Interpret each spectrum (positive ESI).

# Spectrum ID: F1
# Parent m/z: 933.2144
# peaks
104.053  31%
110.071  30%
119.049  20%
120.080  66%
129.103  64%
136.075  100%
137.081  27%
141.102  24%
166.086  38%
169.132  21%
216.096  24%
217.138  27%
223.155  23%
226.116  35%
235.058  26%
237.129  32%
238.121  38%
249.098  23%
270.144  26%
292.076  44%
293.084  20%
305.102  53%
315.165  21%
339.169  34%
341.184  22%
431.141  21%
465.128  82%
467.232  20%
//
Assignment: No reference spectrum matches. No formula scored well. Small ions: 129.103 C6H13N2O+, 120.080 C8H10N+. Eluted at 6.9 min.

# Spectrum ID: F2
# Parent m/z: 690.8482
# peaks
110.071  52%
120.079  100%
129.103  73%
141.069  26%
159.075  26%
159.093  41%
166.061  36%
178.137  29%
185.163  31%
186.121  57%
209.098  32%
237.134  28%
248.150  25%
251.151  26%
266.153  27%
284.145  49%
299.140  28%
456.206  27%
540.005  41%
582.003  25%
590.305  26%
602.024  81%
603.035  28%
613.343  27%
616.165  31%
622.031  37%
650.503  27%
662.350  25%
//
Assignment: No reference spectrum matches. No formula scored well. Small ions: 141.069 C11H9+, 129.103 C6H13N2O+. Eluted at 7.8 min.

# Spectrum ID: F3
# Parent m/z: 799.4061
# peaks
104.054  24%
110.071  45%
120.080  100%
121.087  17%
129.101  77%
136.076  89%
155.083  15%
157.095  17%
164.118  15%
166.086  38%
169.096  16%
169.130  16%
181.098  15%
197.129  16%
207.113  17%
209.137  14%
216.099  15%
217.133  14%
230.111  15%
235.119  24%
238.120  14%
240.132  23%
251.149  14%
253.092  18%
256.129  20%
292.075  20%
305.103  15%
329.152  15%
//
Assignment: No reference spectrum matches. No formula scored well. Small ions: 136.076 C8H10NO+, 120.080 C8H10N+. Eluted at 7.1 min.

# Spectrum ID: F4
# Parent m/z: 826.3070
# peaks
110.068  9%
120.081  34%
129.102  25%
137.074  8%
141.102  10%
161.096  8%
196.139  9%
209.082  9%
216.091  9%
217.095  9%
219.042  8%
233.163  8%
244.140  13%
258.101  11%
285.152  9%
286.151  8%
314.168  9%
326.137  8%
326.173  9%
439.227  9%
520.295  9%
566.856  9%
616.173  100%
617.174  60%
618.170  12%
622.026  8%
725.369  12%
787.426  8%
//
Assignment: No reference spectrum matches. No formula scored well. Small ions: 120.081 C8H10N+. Eluted at 7.5 min.

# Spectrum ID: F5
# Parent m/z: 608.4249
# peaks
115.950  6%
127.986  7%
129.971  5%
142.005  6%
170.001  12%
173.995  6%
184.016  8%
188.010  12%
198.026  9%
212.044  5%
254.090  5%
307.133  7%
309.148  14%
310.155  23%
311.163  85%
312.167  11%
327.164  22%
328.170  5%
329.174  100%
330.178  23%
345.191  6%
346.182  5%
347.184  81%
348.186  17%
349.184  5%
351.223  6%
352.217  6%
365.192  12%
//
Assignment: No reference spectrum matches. Candidate ion formulas, none certain: C33H58N3O7+ 0.09. Eluted at 11.6 min.

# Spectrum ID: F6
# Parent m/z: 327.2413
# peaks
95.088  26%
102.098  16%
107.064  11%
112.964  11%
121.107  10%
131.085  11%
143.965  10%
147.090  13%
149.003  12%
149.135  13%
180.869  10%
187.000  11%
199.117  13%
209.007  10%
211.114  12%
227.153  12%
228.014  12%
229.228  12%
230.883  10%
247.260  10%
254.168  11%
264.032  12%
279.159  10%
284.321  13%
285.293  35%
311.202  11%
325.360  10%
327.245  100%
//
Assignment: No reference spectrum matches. No formula scored well. Small ions: 131.085 C10H11+. Eluted at 12.7 min.

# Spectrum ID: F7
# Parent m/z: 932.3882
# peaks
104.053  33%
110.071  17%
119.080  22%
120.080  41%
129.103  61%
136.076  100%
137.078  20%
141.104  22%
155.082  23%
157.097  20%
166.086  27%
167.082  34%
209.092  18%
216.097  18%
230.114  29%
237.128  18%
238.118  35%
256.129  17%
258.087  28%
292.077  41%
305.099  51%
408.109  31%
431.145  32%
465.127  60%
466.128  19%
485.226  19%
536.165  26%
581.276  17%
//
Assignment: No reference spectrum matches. No formula scored well. Small ions: 129.103 C6H13N2O+, 119.080 C4H11N2O2+. Eluted at 6.9 min.

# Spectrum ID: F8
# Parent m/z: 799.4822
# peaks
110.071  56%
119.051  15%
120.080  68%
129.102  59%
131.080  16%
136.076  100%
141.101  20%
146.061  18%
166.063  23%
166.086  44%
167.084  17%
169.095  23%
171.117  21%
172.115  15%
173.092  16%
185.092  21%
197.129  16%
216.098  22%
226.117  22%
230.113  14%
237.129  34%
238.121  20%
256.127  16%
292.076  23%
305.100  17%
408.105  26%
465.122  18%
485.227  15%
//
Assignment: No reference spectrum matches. No formula scored well. Small ions: 171.117 C13H15+, 131.080 C5H11N2O2+, 120.080 C8H10N+. Eluted at 7.1 min.

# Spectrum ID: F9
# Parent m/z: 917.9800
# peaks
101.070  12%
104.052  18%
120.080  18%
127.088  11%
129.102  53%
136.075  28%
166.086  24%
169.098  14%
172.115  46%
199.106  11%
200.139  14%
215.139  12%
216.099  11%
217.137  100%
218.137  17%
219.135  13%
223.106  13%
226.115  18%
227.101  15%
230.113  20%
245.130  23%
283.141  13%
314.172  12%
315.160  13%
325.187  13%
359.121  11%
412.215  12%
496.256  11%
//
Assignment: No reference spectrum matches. No formula scored well. Small ions: 120.080 C8H10N+, 101.070 C4H9N2O+. Eluted at 7.2 min.

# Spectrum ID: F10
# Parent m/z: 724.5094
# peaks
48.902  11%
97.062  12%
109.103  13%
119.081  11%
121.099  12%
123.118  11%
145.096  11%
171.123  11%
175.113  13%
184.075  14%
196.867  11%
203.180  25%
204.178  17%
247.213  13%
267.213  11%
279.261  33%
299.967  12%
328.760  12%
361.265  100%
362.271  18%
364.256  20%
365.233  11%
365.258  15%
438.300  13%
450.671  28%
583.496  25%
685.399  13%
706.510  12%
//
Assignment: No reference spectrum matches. No formula scored well. Small ions: 123.118 C9H15+, 119.081 C4H11N2O2+. Eluted at 13.8 min.

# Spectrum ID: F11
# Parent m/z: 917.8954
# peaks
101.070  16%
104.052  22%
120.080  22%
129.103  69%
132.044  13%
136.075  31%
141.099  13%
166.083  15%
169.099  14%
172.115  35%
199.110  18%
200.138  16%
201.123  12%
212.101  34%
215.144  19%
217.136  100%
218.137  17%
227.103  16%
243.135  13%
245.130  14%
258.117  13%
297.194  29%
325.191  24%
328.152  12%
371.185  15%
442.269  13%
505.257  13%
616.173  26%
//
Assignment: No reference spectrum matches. No formula scored well. Small ions: 129.103 C6H13N2O+, 101.070 C4H9N2O+. Eluted at 7.4 min.

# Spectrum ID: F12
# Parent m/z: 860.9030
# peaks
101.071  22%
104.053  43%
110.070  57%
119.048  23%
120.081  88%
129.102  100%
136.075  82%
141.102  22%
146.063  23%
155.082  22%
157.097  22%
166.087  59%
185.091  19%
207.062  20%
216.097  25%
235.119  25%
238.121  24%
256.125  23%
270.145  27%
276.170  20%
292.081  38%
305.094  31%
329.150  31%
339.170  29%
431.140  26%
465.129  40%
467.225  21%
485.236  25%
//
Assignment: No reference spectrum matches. No formula scored well. Small ions: 120.081 C8H10N+, 101.071 C4H9N2O+. Eluted at 6.8 min.

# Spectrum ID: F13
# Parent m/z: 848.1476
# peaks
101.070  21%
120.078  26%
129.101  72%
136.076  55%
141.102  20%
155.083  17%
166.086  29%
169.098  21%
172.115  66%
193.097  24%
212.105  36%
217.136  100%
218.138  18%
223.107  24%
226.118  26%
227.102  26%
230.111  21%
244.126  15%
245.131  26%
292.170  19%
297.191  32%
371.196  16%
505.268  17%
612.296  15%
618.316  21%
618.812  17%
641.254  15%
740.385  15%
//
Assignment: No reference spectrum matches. No formula scored well. Small ions: 101.070 C4H9N2O+. Eluted at 6.5 min.

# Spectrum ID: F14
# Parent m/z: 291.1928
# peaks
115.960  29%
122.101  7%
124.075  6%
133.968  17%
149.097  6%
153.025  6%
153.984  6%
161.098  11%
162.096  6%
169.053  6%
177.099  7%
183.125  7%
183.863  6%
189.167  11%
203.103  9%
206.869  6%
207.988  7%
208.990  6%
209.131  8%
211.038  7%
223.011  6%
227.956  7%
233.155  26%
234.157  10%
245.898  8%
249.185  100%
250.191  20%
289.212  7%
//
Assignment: Best ion formula, uncertain: C18H27O3+. This scan alone may not settle the call. Eluted at 8.7 min.

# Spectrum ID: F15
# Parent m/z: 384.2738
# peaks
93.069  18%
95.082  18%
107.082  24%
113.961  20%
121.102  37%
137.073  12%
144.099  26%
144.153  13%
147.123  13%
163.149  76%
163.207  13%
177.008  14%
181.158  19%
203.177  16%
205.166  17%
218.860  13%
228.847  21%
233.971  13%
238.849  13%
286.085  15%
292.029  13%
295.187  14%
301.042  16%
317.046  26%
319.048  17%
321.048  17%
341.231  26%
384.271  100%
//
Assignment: Best ion formula, uncertain: C21H38NO5+. Some main peaks are unassigned, so the spectrum may be mixed. Eluted at 6.8 min.

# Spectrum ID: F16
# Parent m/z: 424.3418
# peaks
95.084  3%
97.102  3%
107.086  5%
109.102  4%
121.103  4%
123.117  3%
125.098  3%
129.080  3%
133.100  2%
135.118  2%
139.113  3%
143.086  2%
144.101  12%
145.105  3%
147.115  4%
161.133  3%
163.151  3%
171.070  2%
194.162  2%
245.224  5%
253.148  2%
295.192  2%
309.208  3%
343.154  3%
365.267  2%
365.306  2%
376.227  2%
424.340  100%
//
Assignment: Best ion formula, uncertain: C25H46NO4+. (p = 0.55). Eluted at 9.1 min.
Assigned peaks: 424.340 C25H46NO4+ (precursor); 365.306 C23H41O3+ loss of C2H5NO; 365.267 C22H37O4+ loss of C3H9N; 309.208 C18H29O4+; 245.224 C18H29+; 161.133 C12H17+; 147.115 C11H15+; 144.101 C7H14NO2+; 143.086 C11H11+; 139.113 C9H15O+; 133.100 C10H13+; 123.117 C9H15+; 109.102 C8H13+; 107.086 C8H11+; 97.102 C7H13+; 95.084 C7H11+

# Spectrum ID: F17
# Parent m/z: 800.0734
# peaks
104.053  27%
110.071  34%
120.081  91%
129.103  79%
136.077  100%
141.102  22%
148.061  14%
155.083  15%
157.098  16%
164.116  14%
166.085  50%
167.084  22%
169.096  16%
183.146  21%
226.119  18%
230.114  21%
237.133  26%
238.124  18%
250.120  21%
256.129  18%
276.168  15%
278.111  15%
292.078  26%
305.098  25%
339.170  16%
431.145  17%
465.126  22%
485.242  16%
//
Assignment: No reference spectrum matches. No formula scored well. Small ions: 129.103 C6H13N2O+, 120.081 C8H10N+. Eluted at 6.8 min.

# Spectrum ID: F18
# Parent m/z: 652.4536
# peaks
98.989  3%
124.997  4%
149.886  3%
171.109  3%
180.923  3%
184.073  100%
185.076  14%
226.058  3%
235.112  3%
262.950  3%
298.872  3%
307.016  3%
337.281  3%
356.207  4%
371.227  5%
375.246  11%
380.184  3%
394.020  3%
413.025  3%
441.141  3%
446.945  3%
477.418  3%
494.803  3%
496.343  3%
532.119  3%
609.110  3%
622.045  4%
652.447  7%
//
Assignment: A weak lead: PC O-25:1;O2, C33H66NO9P, [M+H]+. (p = 0.58). Eluted at 9.8 min.
Assigned peaks: 652.447 C33H67NO9P+ (precursor); 356.207 C18H30NO6+; 184.073 C5H15NO4P+

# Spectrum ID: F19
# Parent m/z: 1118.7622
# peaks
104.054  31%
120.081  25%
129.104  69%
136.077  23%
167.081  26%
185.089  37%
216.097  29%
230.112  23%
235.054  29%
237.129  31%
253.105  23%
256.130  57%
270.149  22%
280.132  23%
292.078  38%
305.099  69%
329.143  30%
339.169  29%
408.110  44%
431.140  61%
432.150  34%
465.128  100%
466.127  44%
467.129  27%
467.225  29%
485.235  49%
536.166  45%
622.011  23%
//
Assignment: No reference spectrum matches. No formula scored well. Small ions: 120.081 C8H10N+. Eluted at 7.0 min.

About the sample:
Organism: Homo sapiens
Instrument: maXis
Study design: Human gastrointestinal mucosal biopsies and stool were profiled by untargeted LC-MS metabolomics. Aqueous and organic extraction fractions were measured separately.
Method: aqueous extract, maXis
Material: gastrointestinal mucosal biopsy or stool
Dataset: Human dataset
